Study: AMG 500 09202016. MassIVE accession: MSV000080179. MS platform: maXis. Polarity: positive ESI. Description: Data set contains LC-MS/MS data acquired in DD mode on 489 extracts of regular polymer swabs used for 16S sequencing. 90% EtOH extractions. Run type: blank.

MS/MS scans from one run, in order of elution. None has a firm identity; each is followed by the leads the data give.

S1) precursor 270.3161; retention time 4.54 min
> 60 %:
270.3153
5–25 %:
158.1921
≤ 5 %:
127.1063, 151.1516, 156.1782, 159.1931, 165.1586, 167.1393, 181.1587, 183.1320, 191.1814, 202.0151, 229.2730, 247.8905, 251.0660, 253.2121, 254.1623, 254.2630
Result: Best ion formula, uncertain: C18H40N+.

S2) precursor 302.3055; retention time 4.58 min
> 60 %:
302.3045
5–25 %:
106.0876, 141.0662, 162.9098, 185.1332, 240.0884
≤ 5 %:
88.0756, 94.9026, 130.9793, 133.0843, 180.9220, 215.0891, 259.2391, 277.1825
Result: The ion is C18H40NO2+.

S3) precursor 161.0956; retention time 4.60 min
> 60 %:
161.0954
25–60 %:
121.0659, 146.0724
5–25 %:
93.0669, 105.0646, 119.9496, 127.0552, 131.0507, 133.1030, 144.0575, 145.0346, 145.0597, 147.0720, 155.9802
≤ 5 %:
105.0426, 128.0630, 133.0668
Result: Best ion formula, uncertain: C11H13O+. This spectrum alone may not be enough to confirm it.

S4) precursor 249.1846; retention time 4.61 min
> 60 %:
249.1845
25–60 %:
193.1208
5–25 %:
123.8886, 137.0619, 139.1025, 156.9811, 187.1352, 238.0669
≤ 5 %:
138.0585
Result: Best ion formula, uncertain: C16H25O2+.

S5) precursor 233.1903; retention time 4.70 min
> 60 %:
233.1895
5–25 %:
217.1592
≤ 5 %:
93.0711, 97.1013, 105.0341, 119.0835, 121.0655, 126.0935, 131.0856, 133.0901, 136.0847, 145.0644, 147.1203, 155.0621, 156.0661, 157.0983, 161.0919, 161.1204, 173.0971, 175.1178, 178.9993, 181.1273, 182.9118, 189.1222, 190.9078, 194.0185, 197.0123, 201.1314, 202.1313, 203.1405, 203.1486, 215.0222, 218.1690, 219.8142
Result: Likely formula C16H24O ([M+H]+, ion C16H25O+).

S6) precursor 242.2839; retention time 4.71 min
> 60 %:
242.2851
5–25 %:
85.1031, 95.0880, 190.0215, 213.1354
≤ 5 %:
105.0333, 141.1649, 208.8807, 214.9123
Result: The ion is C16H36N+.

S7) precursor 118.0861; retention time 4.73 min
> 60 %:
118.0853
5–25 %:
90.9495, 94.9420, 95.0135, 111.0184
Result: The ion is C5H12NO2+.

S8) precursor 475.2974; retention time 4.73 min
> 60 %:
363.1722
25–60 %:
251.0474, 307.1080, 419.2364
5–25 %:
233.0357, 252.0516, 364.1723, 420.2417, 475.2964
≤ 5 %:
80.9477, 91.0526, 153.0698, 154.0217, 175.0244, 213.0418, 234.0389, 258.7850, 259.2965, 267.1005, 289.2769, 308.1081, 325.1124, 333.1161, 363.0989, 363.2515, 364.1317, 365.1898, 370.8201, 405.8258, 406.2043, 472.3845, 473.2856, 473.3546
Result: Likely formula C28H43O4P ([M+H]+, ion C28H44O4P+).
Fragment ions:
  475.2964 = C28H44O4P+ precursor
  419.2364 = C24H36O4P+ loss of C4H8
  363.1722 = C20H28O4P+ loss of C8H16
  307.1080 = C16H20O4P+ loss of C12H24
  233.0357 = C12H10O3P+
Chance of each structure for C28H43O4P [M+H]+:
  bis(2,4-ditert-butylphenyl) hydrogen phosphate, CC(C)(C)c1ccc(OP(=O)(O)Oc2ccc(C(C)(C)C)cc2C(C)(C)C)c(C(C)(C)C)c1, p=30%
  bis(2,6-ditert-butylphenyl) hydrogen phosphate, CC(C)(C)c1cccc(C(C)(C)C)c1OP(=O)(O)Oc1c(C(C)(C)C)cccc1C(C)(C)C, p=7%
  CC(C)(C)CC(C)(C)c1ccc(OP(=O)(O)Oc2ccc(C(C)(C)CC(C)(C)C)cc2)cc1, p=4%
  bis(3,5-ditert-butylphenyl) hydrogen phosphate, CC(C)(C)c1cc(OP(=O)(O)Oc2cc(C(C)(C)C)cc(C(C)(C)C)c2)cc(C(C)(C)C)c1, p=3%
  not listed, p=56%

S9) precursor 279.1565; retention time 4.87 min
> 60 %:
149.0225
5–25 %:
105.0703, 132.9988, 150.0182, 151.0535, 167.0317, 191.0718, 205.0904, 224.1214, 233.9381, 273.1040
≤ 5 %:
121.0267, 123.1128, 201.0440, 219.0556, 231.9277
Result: Best ion formula, uncertain: C14H24NaO4+.

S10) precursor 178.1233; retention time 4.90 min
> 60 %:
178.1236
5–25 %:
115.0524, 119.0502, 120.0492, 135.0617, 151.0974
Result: Best ion formula, uncertain: C11H16NO+. This scan alone may not settle the call.

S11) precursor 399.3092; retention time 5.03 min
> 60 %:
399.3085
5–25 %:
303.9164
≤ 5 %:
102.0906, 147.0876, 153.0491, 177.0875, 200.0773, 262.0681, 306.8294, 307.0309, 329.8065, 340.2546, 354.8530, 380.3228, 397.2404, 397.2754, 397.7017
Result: The ion is C21H44NaO5+. This ion alone may not settle the call.

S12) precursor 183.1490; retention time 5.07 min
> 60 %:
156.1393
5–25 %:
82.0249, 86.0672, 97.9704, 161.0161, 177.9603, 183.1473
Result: The ion is C10H19N2O+. This scan alone may not settle the call.

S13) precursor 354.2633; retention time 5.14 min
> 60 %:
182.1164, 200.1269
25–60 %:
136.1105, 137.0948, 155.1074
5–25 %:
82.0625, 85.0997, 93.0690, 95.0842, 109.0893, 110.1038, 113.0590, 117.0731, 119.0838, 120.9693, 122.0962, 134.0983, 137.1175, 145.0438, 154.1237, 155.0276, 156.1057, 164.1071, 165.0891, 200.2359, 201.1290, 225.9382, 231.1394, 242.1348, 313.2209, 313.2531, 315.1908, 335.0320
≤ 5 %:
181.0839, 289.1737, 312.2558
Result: The ion is C20H36NO4+. This scan alone may not settle the call.
Fragment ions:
  200.2359 = C13H30N+ loss of C7H6O4
  200.1269 = C10H18NO3+ loss of C10H18O
  182.1164 = C10H16NO2+ loss of C10H20O2
  164.1071 = C10H14NO+ loss of C10H22O3
  155.1074 = C9H15O2+ loss of C11H21NO2
  122.0962 = C8H12N+
  113.0590 = C6H9O2+
  93.0690 = C7H9+

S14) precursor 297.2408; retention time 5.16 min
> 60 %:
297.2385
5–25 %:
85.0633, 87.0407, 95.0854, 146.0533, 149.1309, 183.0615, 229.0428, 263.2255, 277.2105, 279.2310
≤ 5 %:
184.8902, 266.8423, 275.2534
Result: Precursor loses H2O to 279.2310.

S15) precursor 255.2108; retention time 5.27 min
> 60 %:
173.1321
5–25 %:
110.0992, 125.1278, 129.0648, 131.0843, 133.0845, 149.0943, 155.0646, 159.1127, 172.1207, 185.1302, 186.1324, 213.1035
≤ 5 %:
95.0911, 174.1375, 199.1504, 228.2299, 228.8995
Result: Best ion formula, uncertain: C19H27+. Possibly formed in the source.
Fragment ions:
  173.1321 = C13H17+ loss of C6H10
  131.0843 = C10H11+ loss of C9H16
